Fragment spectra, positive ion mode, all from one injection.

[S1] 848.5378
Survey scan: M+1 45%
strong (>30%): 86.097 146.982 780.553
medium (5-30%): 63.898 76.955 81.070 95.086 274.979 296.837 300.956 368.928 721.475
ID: Fragments with one fitting formula: 95.086 C7H11+, 86.097 C5H12N+, 81.070 C6H9+. Often a marker: 86.097 (leucine or isoleucine immonium); isomers are possible. RT 443 s. Energy setting: 40.

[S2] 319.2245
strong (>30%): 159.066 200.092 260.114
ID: Composition C18H32NaO3+; not identified further. Another ion of the same compound would help confirm this. The spectrum may be mixed. RT 443 s. Energy setting: 40.

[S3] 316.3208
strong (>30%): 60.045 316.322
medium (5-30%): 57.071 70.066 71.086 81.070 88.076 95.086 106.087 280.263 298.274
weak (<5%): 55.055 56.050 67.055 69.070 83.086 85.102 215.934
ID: Composition C19H42NO2+; not identified further. A better scan would help confirm this. The spectrum may be mixed. RT 443 s. Energy setting: 40.
Annotated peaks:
  316.322: C19H42NO2+ precursor
  95.086: C7H11+
  85.102: C6H13+
  81.070: C6H9+
  71.086: C5H11+
  69.070: C5H9+
  67.055: C5H7+
  57.071: C4H9+
  55.055: C4H7+

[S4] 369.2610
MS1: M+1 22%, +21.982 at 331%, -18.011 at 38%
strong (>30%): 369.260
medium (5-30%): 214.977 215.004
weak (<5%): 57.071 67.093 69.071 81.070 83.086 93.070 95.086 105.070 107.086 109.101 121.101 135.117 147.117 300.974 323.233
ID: Fragments with one fitting formula: 147.117 C11H15+, 135.117 C10H15+, 121.101 C9H13+, 109.101 C8H13+, 107.086 C8H11+, 105.070 C8H9+, 95.086 C7H11+, 93.070 C7H9+, 83.086 C6H11+, 81.070 C6H9+, 69.071 C5H9+, 57.071 C4H9+. RT 443 s. Energy setting: 40.

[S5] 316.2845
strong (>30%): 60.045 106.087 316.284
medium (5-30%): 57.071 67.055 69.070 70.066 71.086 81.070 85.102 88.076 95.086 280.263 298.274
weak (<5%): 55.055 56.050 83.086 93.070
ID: Ion C18H38NO3+, likely [M+H]+ of C18H37NO3; structure open. The spectrum may be mixed. RT 443 s. Energy setting: 40.
Ranked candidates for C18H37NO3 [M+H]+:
  2-(hydroxymethyl)-5-tridecylpyrrolidine-3,4-diol, CCCCCCCCCCCCCC1NC(CO)C(O)C1O, p=10%
  something else, p=90%
Annotated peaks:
  316.284: C18H38NO3+ precursor
  298.274: C18H36NO2+
  280.263: C18H34NO+
  106.087: C4H12NO2+
  95.086: C7H11+
  88.076: C4H10NO+
  85.102: C6H13+
  83.086: C6H11+
  81.070: C6H9+
  71.086: C5H11+
  70.066: C4H8N+
  69.070: C5H9+
  67.055: C5H7+
  60.045: C2H6NO+
  57.071: C4H9+
  56.050: C3H6N+
  55.055: C4H7+

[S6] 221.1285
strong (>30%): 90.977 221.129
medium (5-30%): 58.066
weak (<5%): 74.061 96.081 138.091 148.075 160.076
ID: Composition C12H17N2O2+; not identified further. The spectrum may be mixed. RT 444 s. Energy setting: 40.

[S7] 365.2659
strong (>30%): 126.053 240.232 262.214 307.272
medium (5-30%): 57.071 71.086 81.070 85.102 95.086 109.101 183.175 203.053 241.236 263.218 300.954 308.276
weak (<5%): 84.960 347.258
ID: Fragments with one fitting formula: 109.101 C8H13+, 95.086 C7H11+, 85.102 C6H13+, 81.070 C6H9+, 71.086 C5H11+, 57.071 C4H9+. The spectrum may be mixed. RT 444 s. Energy setting: 40.

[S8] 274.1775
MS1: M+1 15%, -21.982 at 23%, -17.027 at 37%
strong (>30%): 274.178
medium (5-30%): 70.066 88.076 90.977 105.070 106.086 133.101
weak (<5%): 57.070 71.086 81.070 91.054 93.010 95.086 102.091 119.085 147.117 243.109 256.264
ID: Ion formula probably C15H25NNaO2+. RT 444 s. Energy setting: 40.
Annotated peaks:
  274.178: C15H25NNaO2+ precursor
  147.117: C11H15+
  133.101: C10H13+
  119.085: C9H11+
  106.086: C4H12NO2+
  105.070: C8H9+
  102.091: C5H12NO+
  95.086: C7H11+
  91.054: C7H7+
  88.076: C4H10NO+
  81.070: C6H9+
  71.086: C5H11+
  70.066: C4H8N+
  57.070: C4H9+

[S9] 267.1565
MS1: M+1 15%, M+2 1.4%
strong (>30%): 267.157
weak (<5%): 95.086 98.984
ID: Ion C13H24NaO4+, likely [M+Na]+ of C13H24O4; structure open. Another ion of the same compound would help confirm this. RT 445 s. Energy setting: 40.
Annotated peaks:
  267.157: C13H24NaO4+ precursor
  95.086: C7H11+

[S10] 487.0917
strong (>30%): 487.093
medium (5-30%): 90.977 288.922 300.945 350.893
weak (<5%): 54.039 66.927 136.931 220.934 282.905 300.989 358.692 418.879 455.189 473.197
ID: Likely inorganic or metal-containing ion. The spectrum may be mixed. RT 445 s. Energy setting: 40.

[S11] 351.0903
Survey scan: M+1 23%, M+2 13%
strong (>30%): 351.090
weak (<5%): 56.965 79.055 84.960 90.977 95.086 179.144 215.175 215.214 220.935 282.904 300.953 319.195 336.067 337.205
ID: Fragments with one fitting formula: 95.086 C7H11+, 79.055 C6H7+. RT 445 s. Energy setting: 40.

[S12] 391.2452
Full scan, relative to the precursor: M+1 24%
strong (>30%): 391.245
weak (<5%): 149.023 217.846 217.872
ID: Ion formula probably C21H36NaO5+. A better scan would help confirm this. RT 445 s. Energy setting: 40.

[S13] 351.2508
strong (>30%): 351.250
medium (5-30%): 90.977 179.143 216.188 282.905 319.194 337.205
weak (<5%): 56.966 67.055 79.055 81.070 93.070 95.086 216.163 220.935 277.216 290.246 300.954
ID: Fragments with one fitting formula: 95.086 C7H11+, 93.070 C7H9+, 81.070 C6H9+, 79.055 C6H7+, 67.055 C5H7+. The spectrum may be mixed. RT 446 s. Energy setting: 40.

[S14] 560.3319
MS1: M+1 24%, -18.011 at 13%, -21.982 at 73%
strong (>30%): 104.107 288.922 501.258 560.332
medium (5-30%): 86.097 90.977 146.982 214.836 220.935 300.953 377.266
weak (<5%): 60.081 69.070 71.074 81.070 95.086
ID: A weak lead: LPC 18:1;O, C26H52NO8P, [M+Na]+. RT 446 s. Energy setting: 40.
Annotated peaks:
  560.332: C26H52NNaO8P+ precursor
  501.258: C23H43NaO8P+
  377.266: C21H38NaO4+
  146.982: C2H5NaO4P+
  104.107: C5H14NO+
  95.086: C7H11+
  86.097: C5H12N+
  81.070: C6H9+

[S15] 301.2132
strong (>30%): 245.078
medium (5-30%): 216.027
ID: Composition C18H30NaO2+; not identified further. Another ion of the same compound would help confirm this. The spectrum may be mixed. RT 446 s. Energy setting: 40.

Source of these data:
Species: Triticum aestivum
MS platform: Thermo Q Exactive HF-X Orbitrap
Material: grain
Method: positive polarity, C18
Extract: 80% methanol
Strain: Zhengmai 7698
Run details: chromatography: Reversed phase; Thermo Hypersil GOLD C18 (100 x 2.1mm, 1.9um); sample source: wheat grains
Project: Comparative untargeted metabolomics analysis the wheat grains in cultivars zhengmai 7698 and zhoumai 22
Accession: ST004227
